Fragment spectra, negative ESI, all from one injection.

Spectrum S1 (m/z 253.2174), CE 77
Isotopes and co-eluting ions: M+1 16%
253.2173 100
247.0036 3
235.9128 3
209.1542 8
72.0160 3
Composition C16H29O2-; not identified further. May be an in-source fragment. Retention time: 2.0 min.

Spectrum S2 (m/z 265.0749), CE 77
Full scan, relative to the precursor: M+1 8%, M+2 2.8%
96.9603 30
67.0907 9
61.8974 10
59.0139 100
Ion formula probably C10H17O6S-. Estimated probability 0.79. Retention time: 2.0 min.
Peaks: m/z 96.9603 HO4S- (loss of C10H16O2); m/z 59.0139 C2H3O2-

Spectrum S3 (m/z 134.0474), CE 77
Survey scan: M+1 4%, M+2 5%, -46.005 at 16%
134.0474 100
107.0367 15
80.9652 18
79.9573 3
Composition C5H4N5-; not identified further. Retention time: 2.0 min.

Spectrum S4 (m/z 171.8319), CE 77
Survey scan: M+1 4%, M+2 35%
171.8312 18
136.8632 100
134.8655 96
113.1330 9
Reads as inorganic or metal-containing ion. A better scan would help confirm this. Estimated probability 0.78. Retention time: 2.1 min.

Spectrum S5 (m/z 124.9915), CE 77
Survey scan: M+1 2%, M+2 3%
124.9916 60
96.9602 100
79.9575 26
Likely Ethyl sulfate, CCOS(=O)(=O)O (C2H6O4S, [M-H]-). Likely class: Organic sulfuric acids and derivatives. Estimated probability 0.80. Retention time: 2.1 min.
Possible structures for C2H6O4S [M-H]- (probability): Ethyl sulfate, CCOS(=O)(=O)O, p=0.80; other, p=0.20
Peaks: m/z 124.9916 C2H5O4S- (precursor); m/z 96.9602 HO4S- hydrogen sulfate

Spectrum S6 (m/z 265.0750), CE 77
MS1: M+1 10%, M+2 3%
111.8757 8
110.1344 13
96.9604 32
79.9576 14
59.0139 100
C10H17O6S-; most likely C10H18O6S as [M-H]-. No structure assigned. A better scan would help confirm this. Estimated probability 0.74. Retention time: 2.1 min.
Peaks: m/z 96.9604 HO4S- (loss of C10H16O2); m/z 59.0139 C2H3O2-

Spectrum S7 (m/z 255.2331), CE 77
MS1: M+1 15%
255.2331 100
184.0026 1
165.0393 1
Composition C16H31O2-; not identified further. A better scan would help confirm this. Retention time: 2.1 min.

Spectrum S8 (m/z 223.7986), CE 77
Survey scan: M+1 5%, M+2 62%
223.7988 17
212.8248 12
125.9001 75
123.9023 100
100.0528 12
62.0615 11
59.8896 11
Reads as inorganic or metal-containing ion. Estimated probability 0.65. Retention time: 2.1 min.

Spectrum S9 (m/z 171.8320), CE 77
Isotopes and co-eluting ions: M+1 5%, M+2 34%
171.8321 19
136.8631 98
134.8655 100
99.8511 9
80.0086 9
Reads as inorganic or metal-containing ion. Estimated probability 0.65. Retention time: 2.0 min.

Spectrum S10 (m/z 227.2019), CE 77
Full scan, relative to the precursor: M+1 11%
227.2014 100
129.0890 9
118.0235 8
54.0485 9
Composition C14H27O2-; not identified further. May be an in-source fragment. Retention time: 2.1 min.

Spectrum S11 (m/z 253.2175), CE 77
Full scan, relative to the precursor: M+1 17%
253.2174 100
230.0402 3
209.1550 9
C16H29O2-; most likely C16H30O2 as [M-H]-. No structure assigned. A better scan would help confirm this. Estimated probability 0.74. Retention time: 2.1 min.
Peaks: m/z 253.2174 C16H29O2- (precursor); m/z 209.1550 C13H21O2- (loss of C3H8)

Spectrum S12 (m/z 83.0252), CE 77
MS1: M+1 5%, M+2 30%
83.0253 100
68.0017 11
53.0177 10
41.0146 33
C3H3N2O-; most likely C3H4N2O as [M-H]-. No structure assigned. Estimated probability 0.86. Retention time: 2.1 min.
Possible structures for C3H4N2O [M-H]- (probability): 2-hydroxyethanimidoyl cyanide, N#CC(=N)CO, p=0.28; 1,3-Dihydroimidazol-2-one, O=c1[nH]cc[nH]1, p=0.08; 5H-1,3-oxazol-2-imine, N=C1N=CCO1, p=0.03; other, p=0.61
Peaks: m/z 83.0253 C3H3N2O- (precursor); m/z 68.0017 C2N2O-•

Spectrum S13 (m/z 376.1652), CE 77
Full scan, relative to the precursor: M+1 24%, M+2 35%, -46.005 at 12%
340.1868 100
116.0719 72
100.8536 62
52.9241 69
Composition C16H27ClN3O5-; not identified further. Another ion of the same compound would help confirm this. Retention time: 2.1 min.

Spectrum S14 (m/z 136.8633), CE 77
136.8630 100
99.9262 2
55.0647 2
Reads as inorganic or metal-containing ion. A better scan would help confirm this. Estimated probability 0.78. Retention time: 2.1 min.

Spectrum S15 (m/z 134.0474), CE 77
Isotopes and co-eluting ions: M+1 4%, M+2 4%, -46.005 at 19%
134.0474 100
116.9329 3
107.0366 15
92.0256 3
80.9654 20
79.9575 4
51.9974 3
Composition C5H4N5-; not identified further. Retention time: 2.1 min.

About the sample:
MS platform: Thermo Orbitrap Exploris 240
Run type: pooled QC
Sample: material: Bacterial cells
Title: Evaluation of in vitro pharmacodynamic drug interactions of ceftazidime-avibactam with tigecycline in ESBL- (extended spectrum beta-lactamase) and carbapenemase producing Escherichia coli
